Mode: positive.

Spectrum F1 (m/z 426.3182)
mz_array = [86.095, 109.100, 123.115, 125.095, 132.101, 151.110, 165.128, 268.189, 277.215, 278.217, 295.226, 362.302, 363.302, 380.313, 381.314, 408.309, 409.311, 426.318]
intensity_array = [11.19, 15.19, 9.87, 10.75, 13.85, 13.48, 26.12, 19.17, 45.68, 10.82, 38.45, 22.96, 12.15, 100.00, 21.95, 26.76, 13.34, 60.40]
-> C24H44NO5+; most likely C24H43NO5 as [M+H]+. No structure assigned. A better scan would help confirm this. It comes off at 353 s.
Assigned peaks: 86.095 = C5H12N+; 109.100 = C8H13+; 123.115 = C9H15+; 125.095 = C8H13O+; 132.101 = C6H14NO2+; 151.110 = C10H15O+; 165.128 = C11H17O+; 268.189 = C15H26NO3+; 277.215 = C18H29O2+; 295.226 = C18H31O3+; 362.302 = C23H40NO2+ (loss of CH2O2 + H2O); 380.313 = C23H42NO3+ (loss of CH2O2); 408.309 = C24H42NO4+ (loss of H2O); 426.318 = C24H44NO5+ (precursor)

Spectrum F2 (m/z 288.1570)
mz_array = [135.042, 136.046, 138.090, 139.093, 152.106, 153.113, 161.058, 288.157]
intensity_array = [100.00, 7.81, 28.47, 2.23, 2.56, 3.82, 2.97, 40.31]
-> Likely Piperanine, O=C(C=CCCc1ccc2c(c1)OCO2)N1CCCCC1 (C17H21NO3, [M+H]+). Class: Benzodioxoles. A better scan would help confirm this. It comes off at 356 s.
Assigned peaks: 135.042 = C8H7O2+ methylenedioxybenzyl or methoxybenzoyl; 138.090 = C8H12NO+; 288.157 = C17H22NO3+ (precursor)
Ranked candidates for C17H21NO3 [M+H]+: Piperanine, O=C(C=CCCc1ccc2c(c1)OCO2)N1CCCCC1 (0.74); none of these (0.26)

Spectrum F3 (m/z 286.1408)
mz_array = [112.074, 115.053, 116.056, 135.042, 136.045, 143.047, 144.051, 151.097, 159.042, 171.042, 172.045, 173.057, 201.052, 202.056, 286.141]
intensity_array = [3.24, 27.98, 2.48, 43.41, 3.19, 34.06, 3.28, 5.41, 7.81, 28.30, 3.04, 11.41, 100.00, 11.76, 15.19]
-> Composition C17H20NO3+; not identified further. A better scan would help confirm this. It comes off at 362 s.
Assigned peaks: 115.053 = C9H7+; 135.042 = C8H7O2+; 143.047 = C10H7O+; 159.042 = C10H7O2+; 171.042 = C11H7O2+; 173.057 = C11H9O2+; 201.052 = C12H9O3+ (loss of C5H11N); 286.141 = C17H20NO3+ (precursor)

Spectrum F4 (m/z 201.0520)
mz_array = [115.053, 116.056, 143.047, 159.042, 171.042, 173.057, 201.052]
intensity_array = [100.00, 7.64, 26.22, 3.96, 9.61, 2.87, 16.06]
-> Best ion formula, uncertain: C10H10NaO3+. It comes off at 363 s.
Assigned peaks: 171.042 = C9H8NaO2+ (loss of CH2O); 201.052 = C10H10NaO3+ (precursor)

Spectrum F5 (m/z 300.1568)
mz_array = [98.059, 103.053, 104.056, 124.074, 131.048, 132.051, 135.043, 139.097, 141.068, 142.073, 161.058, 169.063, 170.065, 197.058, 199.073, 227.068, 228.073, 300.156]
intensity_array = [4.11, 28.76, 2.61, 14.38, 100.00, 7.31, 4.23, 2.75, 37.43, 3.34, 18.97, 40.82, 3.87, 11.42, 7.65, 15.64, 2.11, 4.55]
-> C18H22NO3+; most likely C18H21NO3 as [M+H]+. No structure assigned. Class: Benzodioxoles. A better scan would help confirm this. It comes off at 365 s.
Assigned peaks: 98.059 = C5H8NO+; 103.053 = C8H7+; 124.074 = C7H10NO+; 131.048 = C9H7O+; 135.043 = C8H7O2+; 141.068 = C11H9+; 161.058 = C10H9O2+; 169.063 = C12H9O+; 197.058 = C13H9O2+; 199.073 = C13H11O2+; 227.068 = C14H11O3+ (loss of C4H11N); 300.156 = C18H22NO3+ (precursor)

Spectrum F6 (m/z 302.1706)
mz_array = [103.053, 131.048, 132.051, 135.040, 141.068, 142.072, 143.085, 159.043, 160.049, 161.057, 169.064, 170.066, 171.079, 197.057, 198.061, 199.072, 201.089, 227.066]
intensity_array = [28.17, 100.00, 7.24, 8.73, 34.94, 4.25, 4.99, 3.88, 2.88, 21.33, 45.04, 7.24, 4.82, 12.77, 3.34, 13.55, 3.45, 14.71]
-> Best ion formula, uncertain: C18H24NO3+. It comes off at 381 s.
Assigned peaks: 103.053 = C8H7+; 131.048 = C9H7O+; 141.068 = C11H9+; 143.085 = C11H11+; 161.057 = C10H9O2+; 169.064 = C12H9O+; 171.079 = C12H11O+

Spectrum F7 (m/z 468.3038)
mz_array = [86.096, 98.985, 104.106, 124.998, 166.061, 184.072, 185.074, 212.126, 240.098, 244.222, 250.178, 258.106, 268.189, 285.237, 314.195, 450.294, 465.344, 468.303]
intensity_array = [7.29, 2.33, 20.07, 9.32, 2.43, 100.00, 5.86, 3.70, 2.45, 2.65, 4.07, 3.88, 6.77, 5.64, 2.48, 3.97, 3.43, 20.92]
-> Best ion formula, uncertain: C22H47NO7P+. A better scan would help confirm this. It comes off at 386 s.
Assigned peaks: 86.096 = C5H12N+; 104.106 = C5H14NO+; 124.998 = C2H6O4P+; 184.072 = C5H15NO4P+; 250.178 = C15H24NO2+; 468.303 = C22H47NO7P+ (precursor)

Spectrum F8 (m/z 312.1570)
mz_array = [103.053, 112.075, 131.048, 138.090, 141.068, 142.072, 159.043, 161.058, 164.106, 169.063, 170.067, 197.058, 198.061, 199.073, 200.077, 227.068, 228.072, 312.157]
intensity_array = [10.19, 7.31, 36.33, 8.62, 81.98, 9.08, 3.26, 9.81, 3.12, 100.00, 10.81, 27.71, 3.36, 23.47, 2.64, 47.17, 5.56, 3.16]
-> Best ion formula, uncertain: C19H22NO3+. A better scan would help confirm this. It comes off at 391 s.
Assigned peaks: 103.053 = C8H7+; 112.075 = C6H10NO+; 131.048 = C9H7O+; 138.090 = C8H12NO+; 141.068 = C11H9+; 161.058 = C10H9O2+; 169.063 = C12H9O+; 197.058 = C13H9O2+; 199.073 = C13H11O2+; 227.068 = C14H11O3+ (loss of C5H11N); 312.157 = C19H22NO3+ (precursor)

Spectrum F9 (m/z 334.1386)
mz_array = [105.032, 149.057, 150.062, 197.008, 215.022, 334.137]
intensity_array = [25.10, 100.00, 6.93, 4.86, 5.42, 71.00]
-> Tentatively Piperettine, O=C(C=CC=CC=Cc1ccc2c(c1)OCO2)N1CCCCC1 (C19H21NO3, [M+Na]+). Another ion of the same compound would help confirm this. It comes off at 392 s.

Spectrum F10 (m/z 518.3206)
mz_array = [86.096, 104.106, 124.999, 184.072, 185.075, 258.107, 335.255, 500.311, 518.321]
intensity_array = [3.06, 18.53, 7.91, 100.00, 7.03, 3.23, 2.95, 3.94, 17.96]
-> C26H49NO7P+; most likely C26H48NO7P as [M+H]+. No structure assigned. Class: Glycerophospholipids. It comes off at 392 s.
Assigned peaks: 104.106 = C5H14NO+; 124.999 = C2H6O4P+; 184.072 = C5H15NO4P+; 518.321 = C26H49NO7P+ (precursor)

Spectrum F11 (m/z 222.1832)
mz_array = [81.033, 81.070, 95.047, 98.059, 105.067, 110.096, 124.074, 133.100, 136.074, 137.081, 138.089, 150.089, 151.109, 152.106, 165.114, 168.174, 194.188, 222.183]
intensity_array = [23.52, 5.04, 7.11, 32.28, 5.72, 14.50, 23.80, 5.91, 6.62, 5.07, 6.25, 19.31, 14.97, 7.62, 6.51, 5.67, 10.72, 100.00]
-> Likely the lipid FA 10:2 amide of pyrrolidine (C14H23NO, [M+H]+). It comes off at 396 s.
Assigned peaks: 81.033 = C5H5O+; 81.070 = C6H9+; 95.047 = C6H7O+; 98.059 = C5H8NO+; 110.096 = C7H12N+; 124.074 = C7H10NO+ (loss of C7H14); 133.100 = C10H13+ (loss of C4H11NO); 136.074 = C8H10NO+ (loss of C6H14); 138.089 = C8H12NO+ (loss of C6H12); 150.089 = C9H12NO+ (loss of C5H12); 151.109 = C10H15O+ (loss of C4H9N); 152.106 = C9H14NO+ (loss of C5H10); 168.174 = C11H22N+ (loss of C3H2O); 194.188 = C13H24N+ (loss of CO); 222.183 = C14H24NO+ (precursor)

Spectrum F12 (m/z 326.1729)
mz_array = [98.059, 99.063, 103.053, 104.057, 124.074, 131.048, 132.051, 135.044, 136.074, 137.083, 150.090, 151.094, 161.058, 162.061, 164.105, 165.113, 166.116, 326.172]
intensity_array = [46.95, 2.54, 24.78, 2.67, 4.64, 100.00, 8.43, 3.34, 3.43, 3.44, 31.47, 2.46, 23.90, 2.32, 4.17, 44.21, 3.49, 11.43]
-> Likely O=C(C=CC=CCCC=Cc1ccc2c(c1)OCO2)N1CCCC1 (C20H23NO3, [M+H]+). It comes off at 398 s.
Assigned peaks: 98.059 = C5H8NO+; 103.053 = C8H7+; 124.074 = C7H10NO+; 131.048 = C9H7O+; 150.090 = C9H12NO+; 161.058 = C10H9O2+; 164.105 = C10H14NO+; 326.172 = C20H24NO3+ (precursor)
Ranked candidates for C20H23NO3 [M+H]+: O=C(C=CC=CCCC=Cc1ccc2c(c1)OCO2)N1CCCC1 (0.70); none of these (0.30)

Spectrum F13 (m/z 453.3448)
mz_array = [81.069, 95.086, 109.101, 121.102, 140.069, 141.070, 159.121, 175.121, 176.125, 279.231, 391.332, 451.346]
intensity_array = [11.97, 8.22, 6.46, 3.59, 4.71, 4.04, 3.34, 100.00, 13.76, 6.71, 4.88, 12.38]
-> Best ion formula, uncertain: C29H45N2O2+. It comes off at 406 s.
Assigned peaks: 81.069 = C6H9+; 95.086 = C7H11+; 109.101 = C8H13+; 140.069 = C7H10NO2+; 141.070 = C11H9+; 175.121 = C11H15N2+; 279.231 = C18H31O2+

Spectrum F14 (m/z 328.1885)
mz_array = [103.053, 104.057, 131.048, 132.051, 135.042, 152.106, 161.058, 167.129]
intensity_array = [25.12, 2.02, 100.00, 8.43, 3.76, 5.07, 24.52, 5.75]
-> Best ion formula, uncertain: C20H26NO3+. Class: Benzodioxoles. A better scan would help confirm this. It comes off at 409 s.
Assigned peaks: 103.053 = C8H7+; 131.048 = C9H7O+; 152.106 = C9H14NO+; 161.058 = C10H9O2+

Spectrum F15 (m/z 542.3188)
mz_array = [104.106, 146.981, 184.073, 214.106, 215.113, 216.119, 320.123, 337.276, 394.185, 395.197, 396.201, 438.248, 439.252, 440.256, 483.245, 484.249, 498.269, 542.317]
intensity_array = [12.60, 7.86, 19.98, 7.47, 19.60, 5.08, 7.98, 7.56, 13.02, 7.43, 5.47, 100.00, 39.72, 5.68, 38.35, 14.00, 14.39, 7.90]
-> A weak lead: LPC 18:2, C26H50NO7P, [M+Na]+. A better scan would help confirm this. It comes off at 411 s.
Assigned peaks: 104.106 = C5H14NO+; 146.981 = C2H5NaO4P+; 395.197 = C19H33NaO5P+; 483.245 = C23H41NaO7P+ (loss of C3H9N); 542.317 = C26H50NNaO7P+ (precursor)

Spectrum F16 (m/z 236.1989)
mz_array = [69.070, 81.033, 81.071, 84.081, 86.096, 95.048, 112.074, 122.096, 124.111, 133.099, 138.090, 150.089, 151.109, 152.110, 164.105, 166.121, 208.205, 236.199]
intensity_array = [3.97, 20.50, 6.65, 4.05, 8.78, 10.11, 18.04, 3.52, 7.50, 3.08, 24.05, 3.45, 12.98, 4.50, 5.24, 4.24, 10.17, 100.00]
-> Likely the lipid FA 10:2 amide of piperidine (C15H25NO, [M+H]+). It comes off at 425 s.
Assigned peaks: 69.070 = C5H9+; 81.033 = C5H5O+; 81.071 = C6H9+; 84.081 = C5H10N+; 86.096 = C5H12N+; 95.048 = C6H7O+; 112.074 = C6H10NO+; 122.096 = C8H12N+; 124.111 = C8H14N+; 138.090 = C8H12NO+ (loss of C7H14); 150.089 = C9H12NO+ (loss of C6H14); 151.109 = C10H15O+ (loss of C5H11N); 164.105 = C10H14NO+ (loss of C5H12); 166.121 = C10H16NO+ (loss of C5H10); 208.205 = C14H26N+ (loss of CO); 236.199 = C15H26NO+ (precursor)

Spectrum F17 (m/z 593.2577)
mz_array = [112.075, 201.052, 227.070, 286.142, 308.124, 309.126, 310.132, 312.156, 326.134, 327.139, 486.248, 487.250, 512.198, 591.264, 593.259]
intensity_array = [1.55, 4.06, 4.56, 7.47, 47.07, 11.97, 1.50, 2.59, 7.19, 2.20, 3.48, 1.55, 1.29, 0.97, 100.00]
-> Best ion formula, uncertain: C34H38N2NaO6+. It comes off at 433 s.

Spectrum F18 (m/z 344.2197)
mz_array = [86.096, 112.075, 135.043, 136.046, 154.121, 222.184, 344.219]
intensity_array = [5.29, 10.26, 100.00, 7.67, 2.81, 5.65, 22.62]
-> Likely Piperolein B, O=C(CCCCCCC=Cc1ccc2c(c1)OCO2)N1CCCCC1 (C21H29NO3, [M+H]+). It comes off at 443 s.
Assigned peaks: 86.096 = C5H12N+; 112.075 = C6H10NO+; 135.043 = C8H7O2+; 222.184 = C14H24NO+; 344.219 = C21H30NO3+ (precursor)
Ranked candidates for C21H29NO3 [M+H]+: Piperolein B, O=C(CCCCCCC=Cc1ccc2c(c1)OCO2)N1CCCCC1 (0.82); none of these (0.18)

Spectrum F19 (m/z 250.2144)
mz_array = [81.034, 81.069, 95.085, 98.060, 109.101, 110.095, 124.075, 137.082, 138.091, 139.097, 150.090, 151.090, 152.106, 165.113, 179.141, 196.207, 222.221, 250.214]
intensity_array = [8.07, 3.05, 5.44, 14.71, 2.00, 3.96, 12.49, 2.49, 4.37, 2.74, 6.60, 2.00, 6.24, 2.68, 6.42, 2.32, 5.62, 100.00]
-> A weak lead: FA 12:2 amide of pyrrolidine, C16H27NO, [M+H]+. It comes off at 447 s.
Assigned peaks: 81.034 = C5H5O+; 81.069 = C6H9+; 95.085 = C7H11+; 98.060 = C5H8NO+; 109.101 = C8H13+; 110.095 = C7H12N+; 124.075 = C7H10NO+; 138.091 = C8H12NO+; 150.090 = C9H12NO+; 152.106 = C9H14NO+ (loss of C7H14); 179.141 = C12H19O+ (loss of C4H9N); 196.207 = C13H26N+ (loss of C3H2O); 222.221 = C15H28N+ (loss of CO); 250.214 = C16H28NO+ (precursor)

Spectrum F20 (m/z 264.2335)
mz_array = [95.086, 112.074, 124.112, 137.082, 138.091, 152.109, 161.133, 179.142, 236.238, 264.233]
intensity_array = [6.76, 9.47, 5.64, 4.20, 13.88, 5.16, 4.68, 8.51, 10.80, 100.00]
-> Best ion formula, uncertain: C17H30NO+. A better scan would help confirm this. It comes off at 474 s.
Assigned peaks: 95.086 = C7H11+; 112.074 = C6H10NO+; 124.112 = C8H14N+; 138.091 = C8H12NO+; 161.133 = C12H17+; 179.142 = C12H19O+ (loss of C5H11N); 236.238 = C16H30N+ (loss of CO); 264.233 = C17H30NO+ (precursor)

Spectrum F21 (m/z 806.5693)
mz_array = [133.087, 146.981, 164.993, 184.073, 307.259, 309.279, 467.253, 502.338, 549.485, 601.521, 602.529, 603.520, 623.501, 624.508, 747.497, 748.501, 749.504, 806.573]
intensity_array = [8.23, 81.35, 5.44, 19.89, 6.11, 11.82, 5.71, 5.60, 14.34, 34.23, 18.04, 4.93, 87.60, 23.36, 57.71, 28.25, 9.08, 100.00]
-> Best ion formula, uncertain: C44H82NNaO8P+. Class: Glycerophospholipids. It comes off at 475 s.
Assigned peaks: 146.981 = C2H5NaO4P+; 747.497 = C41H73NaO8P+ (loss of C3H9N); 806.573 = C44H82NNaO8P+ (precursor)

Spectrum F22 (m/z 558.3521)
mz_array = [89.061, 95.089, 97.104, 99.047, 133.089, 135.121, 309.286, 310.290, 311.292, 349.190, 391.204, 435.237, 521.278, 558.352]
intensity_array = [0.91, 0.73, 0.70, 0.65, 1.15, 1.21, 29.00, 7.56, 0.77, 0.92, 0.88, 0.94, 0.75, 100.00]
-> Best ion formula, uncertain: C27H54NNaO7P+. This spectrum alone may not be enough to confirm it. It comes off at 524 s.

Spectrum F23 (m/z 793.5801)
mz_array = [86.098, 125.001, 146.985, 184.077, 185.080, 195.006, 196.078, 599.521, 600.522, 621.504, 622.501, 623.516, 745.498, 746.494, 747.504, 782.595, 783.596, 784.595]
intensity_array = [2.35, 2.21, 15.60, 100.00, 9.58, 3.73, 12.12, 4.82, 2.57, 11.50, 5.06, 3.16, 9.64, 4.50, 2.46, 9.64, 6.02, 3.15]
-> Best ion formula, uncertain: C45H82N2O7P+. Another ion of the same compound would help confirm this. It comes off at 560 s.
Assigned peaks: 146.985 = C4H4O4P+

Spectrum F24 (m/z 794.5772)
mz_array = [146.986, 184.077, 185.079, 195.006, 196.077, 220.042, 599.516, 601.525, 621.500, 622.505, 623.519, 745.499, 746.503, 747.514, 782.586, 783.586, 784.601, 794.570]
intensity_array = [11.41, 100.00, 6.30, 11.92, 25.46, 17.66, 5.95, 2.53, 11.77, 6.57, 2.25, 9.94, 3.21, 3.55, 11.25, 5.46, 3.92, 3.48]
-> Best ion formula, uncertain: C45H81NO8P+. It comes off at 570 s.

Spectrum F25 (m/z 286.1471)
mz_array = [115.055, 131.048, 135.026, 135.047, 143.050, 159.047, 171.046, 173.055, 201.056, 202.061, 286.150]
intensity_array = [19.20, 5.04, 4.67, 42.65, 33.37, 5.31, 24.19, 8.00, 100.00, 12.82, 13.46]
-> Composition C17H20NO3+; not identified further. It comes off at 628 s.

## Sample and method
Source given for the study: food metagenome
Instrument: maXis
Method: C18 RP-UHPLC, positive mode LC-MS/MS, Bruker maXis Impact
Extract: ethanol
Food description: potato puree
Material: White_potato_from_fresh_mashed_made_with_milk
Title: GFOP - Food - Plate22 grain complex
Keywords: Global FoodOmics, GFOP, grain, complex, metabolome, microbiome
Repository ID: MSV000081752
